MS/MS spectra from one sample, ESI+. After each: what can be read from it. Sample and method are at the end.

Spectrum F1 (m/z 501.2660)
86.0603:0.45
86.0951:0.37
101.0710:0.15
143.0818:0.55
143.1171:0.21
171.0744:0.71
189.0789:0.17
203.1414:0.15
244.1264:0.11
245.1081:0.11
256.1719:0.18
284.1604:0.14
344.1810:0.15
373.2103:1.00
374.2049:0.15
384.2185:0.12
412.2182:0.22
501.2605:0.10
Likely formula C21H36N6O8 ([M+H]+, ion C21H37N6O8+). Confidence 0.77. Elutes at 62 s.

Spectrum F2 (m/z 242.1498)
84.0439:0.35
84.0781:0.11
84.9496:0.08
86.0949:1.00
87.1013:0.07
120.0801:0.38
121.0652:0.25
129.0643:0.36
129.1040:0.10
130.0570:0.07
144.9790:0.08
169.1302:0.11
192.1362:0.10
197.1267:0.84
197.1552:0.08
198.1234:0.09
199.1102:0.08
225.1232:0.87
The ion is C11H20N3O3+. A better scan would help confirm this. Confidence 0.98. Elutes at 63 s.
Possible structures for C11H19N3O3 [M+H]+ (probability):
0.30 CC(C)CC1NC(=O)C(CCC(N)=O)NC1=O
0.06 CC(C)CC(NC(=O)C1CCC(=O)N1)C(N)=O
0.03 CC(C)CC(N)C(=O)NC(=O)C1CCC(=O)N1 (in silico)
0.61 not listed

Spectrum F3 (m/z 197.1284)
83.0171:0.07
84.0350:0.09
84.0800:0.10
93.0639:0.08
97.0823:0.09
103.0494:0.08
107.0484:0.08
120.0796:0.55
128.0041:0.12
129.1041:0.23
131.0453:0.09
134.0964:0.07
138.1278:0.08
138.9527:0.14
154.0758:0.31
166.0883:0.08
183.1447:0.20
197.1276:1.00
Fragment formulas: 138.1278 C9H16N+, 107.0484 C7H7O+, 103.0494 C3H7N2O2+, 84.0800 C5H10N+. Tentative composition C10H17N2O2+. Elutes at 65 s.

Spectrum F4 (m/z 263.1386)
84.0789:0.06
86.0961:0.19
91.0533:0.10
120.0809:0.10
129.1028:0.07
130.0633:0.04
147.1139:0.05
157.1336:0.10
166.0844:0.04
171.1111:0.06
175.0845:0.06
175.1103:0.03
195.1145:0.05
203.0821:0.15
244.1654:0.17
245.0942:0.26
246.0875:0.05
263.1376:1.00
Tentative composition C14H19N2O3+. A better scan would help confirm this. Elutes at 66 s.

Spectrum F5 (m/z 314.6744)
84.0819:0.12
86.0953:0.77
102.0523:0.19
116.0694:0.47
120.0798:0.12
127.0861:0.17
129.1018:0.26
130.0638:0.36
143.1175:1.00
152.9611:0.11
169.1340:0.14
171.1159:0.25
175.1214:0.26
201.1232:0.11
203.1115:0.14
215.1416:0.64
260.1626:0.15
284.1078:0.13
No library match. Formula: undetermined. By mass alone: 86.0953 C5H12N+. Elutes at 67 s.

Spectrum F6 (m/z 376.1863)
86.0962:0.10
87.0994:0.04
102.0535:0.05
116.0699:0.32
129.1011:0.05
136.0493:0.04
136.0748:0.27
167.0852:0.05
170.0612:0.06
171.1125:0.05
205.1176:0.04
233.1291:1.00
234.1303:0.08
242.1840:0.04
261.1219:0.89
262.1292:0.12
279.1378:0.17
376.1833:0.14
[M+H]+ of C19H25N3O5; probably Pro-Tyr-Pro, O=C(NC(Cc1ccc(O)cc1)C(=O)N1CCCC1C(=O)O)C1CCCN1 or a near isomer. Confidence 0.71. Elutes at 67 s.
Possible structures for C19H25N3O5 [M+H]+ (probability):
0.71 Pro-Tyr-Pro, O=C(NC(Cc1ccc(O)cc1)C(=O)N1CCCC1C(=O)O)C1CCCN1
0.29 not listed

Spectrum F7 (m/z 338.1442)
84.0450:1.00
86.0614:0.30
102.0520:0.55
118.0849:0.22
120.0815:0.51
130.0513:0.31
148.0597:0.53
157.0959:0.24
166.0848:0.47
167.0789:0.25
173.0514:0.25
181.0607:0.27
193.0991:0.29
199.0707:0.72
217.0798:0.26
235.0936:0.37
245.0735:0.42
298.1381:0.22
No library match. Formula: undetermined. By mass alone: 118.0849 C5H12NO2+, 84.0450 C4H6NO+. Elutes at 68 s.

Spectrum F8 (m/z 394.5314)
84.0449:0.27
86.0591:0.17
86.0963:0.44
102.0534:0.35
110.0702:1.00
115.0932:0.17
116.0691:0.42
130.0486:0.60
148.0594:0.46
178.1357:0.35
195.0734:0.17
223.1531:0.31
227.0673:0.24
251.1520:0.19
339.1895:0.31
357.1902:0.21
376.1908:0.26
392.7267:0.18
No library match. Formula: undetermined. By mass alone: 116.0691 C5H10NO2+, 86.0963 C5H12N+, 86.0591 C4H8NO+, 84.0449 C4H6NO+. Elutes at 71 s.

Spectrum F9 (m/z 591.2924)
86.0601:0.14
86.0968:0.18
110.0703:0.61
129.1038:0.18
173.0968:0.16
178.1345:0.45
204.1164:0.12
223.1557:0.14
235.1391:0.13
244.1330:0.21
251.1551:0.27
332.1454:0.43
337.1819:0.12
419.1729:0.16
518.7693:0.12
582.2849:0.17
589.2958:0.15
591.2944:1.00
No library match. Formula: undetermined. By mass alone: 86.0968 C5H12N+, 86.0601 C4H8NO+. Elutes at 71 s.

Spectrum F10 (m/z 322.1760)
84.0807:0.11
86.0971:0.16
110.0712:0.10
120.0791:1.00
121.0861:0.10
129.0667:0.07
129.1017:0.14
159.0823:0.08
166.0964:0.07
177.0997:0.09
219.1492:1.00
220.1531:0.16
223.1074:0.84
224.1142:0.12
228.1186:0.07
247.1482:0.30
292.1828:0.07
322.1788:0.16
The ion is C16H24N3O4+. Confidence 1.00. Elutes at 72 s.

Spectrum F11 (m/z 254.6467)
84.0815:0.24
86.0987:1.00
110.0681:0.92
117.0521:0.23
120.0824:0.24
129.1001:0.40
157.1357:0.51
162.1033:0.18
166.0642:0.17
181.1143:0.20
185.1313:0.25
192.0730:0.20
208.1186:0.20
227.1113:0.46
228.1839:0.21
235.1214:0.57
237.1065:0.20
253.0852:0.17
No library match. Formula: undetermined. Elutes at 74 s.

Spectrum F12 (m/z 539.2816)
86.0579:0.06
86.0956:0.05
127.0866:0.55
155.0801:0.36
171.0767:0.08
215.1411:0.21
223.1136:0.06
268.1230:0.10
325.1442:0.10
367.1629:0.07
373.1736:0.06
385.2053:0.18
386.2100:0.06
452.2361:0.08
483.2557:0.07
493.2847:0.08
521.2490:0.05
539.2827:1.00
Likely formula C24H38N6O8 ([M+H]+, ion C24H39N6O8+). A better scan would help confirm this. Confidence 0.91. Elutes at 74 s.
Possible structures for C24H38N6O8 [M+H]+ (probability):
0.18 CC(C)C(NC(=O)C1CCCN1C(=O)CNC(=O)C1CC(O)CN1C(=O)C1CCCN1C(=O)CN)C(=O)O (in silico)
0.82 not listed

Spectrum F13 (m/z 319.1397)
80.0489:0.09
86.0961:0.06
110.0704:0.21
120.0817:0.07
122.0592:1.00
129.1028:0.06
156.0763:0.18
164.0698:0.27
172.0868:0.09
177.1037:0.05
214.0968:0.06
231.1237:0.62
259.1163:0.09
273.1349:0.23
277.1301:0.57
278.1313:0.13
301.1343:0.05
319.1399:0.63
Peaks explained: 273.1349 C14H17N4O2+, 231.1237 C12H15N4O+, 164.0698 C9H10NO2+, 156.0763 C6H10N3O2+, 122.0592 C7H8NO+, 110.0704 C5H8N3+. Likely formula C15H18N4O4 ([M+H]+, ion C15H19N4O4+). Likely class: Carboxylic acids and derivatives. Confidence 0.89. Elutes at 74 s.
Possible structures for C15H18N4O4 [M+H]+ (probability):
0.17 CC(=O)c1cccn1CCC(=O)NC(Cc1cnc[nH]1)C(=O)O (in silico)
0.83 not listed

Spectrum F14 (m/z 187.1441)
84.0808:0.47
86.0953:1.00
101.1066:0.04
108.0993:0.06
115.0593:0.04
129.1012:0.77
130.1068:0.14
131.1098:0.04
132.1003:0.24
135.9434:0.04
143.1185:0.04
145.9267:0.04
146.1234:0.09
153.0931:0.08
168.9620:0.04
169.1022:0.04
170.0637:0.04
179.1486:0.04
Likely formula C9H18N2O2 ([M+H]+, ion C9H19N2O2+). Confidence 0.77. Elutes at 77 s.

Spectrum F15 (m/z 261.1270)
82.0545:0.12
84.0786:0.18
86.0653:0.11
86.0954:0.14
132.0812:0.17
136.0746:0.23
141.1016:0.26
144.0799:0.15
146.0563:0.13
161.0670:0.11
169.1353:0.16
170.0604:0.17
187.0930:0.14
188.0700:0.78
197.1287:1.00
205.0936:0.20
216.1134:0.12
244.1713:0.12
The ion is C11H21N2O3S+. A better scan would help confirm this. Elutes at 79 s.

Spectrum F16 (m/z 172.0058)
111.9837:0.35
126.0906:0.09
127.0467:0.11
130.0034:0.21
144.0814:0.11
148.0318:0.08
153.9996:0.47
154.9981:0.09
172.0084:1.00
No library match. Formula: undetermined. Neutral losses: C2H4O2 to 111.9837. Elutes at 81 s.

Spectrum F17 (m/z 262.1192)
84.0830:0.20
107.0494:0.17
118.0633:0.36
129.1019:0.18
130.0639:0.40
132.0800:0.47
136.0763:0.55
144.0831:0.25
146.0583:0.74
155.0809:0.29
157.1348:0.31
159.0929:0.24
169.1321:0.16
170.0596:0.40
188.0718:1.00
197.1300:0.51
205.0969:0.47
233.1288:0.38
The ion is C13H16N3O3+. A better scan would help confirm this. Elutes at 81 s.

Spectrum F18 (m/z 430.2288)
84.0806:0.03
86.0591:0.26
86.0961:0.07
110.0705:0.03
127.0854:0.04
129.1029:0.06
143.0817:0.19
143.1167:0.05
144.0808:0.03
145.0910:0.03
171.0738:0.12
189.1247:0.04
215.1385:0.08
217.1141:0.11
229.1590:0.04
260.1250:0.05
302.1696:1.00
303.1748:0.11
Likely formula C18H31N5O7 ([M+H]+, ion C18H32N5O7+). A better scan would help confirm this. Confidence 0.93. Elutes at 82 s.
Possible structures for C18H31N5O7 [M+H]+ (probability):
0.08 CC(C)CC(NC(=O)CN)C(=O)N1CC(O)CC1C(=O)NCC(=O)NC(C)C(=O)O (in silico)
0.03 CCC(C)C(NC(=O)CN)C(=O)N1CC(O)CC1C(=O)NCC(=O)NC(C)C(=O)O (in silico)
0.89 not listed

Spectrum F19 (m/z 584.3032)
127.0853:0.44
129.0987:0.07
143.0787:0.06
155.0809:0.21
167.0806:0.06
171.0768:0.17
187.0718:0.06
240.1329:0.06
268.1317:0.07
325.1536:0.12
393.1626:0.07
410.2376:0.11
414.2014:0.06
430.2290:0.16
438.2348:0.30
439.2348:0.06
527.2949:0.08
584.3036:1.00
Likely formula C25H41N7O9 ([M+H]+, ion C25H42N7O9+). A better scan would help confirm this. Confidence 0.75. Elutes at 82 s.

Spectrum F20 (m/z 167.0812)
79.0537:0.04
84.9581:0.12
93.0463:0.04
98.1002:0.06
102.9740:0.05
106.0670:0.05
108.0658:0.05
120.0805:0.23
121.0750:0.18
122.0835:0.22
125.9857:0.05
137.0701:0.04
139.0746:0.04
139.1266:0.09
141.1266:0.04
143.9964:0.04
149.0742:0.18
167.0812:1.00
The ion is C8H11N2O2+. A better scan would help confirm this. Elutes at 84 s.

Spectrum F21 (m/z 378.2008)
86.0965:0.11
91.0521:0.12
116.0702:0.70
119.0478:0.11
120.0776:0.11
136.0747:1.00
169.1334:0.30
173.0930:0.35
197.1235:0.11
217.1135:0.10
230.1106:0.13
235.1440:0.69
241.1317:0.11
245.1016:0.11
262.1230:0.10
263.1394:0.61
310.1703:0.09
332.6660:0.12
Tentatively Tyr-Val-Pro, CC(C)C(NC(=O)C(N)Cc1ccc(O)cc1)C(=O)N1CCCC1C(=O)O or a related isomer (C19H27N3O5, [M+H]+). Likely class: Carboxylic acids and derivatives. Confidence 0.63. Elutes at 85 s.
Possible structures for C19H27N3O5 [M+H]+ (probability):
0.63 Tyr-Val-Pro, CC(C)C(NC(=O)C(N)Cc1ccc(O)cc1)C(=O)N1CCCC1C(=O)O
0.06 Val-Tyr-Pro, CC(C)C(N)C(=O)NC(Cc1ccc(O)cc1)C(=O)N1CCCC1C(=O)O
0.31 not listed

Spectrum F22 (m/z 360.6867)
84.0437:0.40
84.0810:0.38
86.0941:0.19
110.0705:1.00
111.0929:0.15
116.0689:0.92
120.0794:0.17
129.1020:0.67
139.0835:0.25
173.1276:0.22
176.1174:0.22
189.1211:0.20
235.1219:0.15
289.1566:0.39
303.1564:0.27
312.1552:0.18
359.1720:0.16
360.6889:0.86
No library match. Formula: undetermined. By mass alone: 84.0810 C5H10N+, 84.0437 C4H6NO+. Elutes at 85 s.

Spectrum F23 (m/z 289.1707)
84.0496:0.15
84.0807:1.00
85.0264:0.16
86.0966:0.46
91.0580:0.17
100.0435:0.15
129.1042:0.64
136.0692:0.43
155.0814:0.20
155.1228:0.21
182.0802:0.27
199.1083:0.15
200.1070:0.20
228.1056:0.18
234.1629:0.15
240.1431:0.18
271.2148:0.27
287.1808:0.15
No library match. Formula: undetermined. By mass alone: 86.0966 C5H12N+, 84.0807 C5H10N+. Elutes at 85 s.

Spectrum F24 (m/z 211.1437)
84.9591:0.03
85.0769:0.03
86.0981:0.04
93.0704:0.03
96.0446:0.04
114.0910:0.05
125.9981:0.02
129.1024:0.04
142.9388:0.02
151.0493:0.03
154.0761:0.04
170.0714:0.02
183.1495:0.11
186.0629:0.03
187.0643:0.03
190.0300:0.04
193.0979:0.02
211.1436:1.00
Fragments: 183.1495 C10H19N2O+, 114.0910 C6H12NO+. Likely formula C11H18N2O2 ([M+H]+, ion C11H19N2O2+). Elutes at 85 s.

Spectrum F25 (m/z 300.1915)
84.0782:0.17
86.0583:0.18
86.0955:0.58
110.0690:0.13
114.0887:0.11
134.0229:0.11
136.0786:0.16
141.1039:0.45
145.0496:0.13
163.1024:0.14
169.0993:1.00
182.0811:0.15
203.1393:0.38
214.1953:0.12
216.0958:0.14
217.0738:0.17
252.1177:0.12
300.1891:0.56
Tentative composition C14H26N3O4+. Elutes at 87 s.

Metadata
Species named by the depositors: Homo sapiens
Acquired on: maXis
Preparation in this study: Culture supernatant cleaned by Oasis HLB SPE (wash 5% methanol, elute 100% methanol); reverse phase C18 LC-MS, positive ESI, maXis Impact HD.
Sample: method: C18 reverse phase, positive ESI, maXis Impact HD; extract: SPE, 100% methanol elution; medium: reinforced clostridial medium; material: culture supernatant; setting: aerobic; strain: Actinomyces sp. F0332
Data set: HMP cultures full set
